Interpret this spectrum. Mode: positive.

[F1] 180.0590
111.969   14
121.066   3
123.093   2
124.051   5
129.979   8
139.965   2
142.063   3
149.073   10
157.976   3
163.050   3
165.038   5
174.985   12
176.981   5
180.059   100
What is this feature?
No annotation. Observed at 55 s.

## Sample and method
Source: Homo sapiens
Instrument: Q Exactive
Study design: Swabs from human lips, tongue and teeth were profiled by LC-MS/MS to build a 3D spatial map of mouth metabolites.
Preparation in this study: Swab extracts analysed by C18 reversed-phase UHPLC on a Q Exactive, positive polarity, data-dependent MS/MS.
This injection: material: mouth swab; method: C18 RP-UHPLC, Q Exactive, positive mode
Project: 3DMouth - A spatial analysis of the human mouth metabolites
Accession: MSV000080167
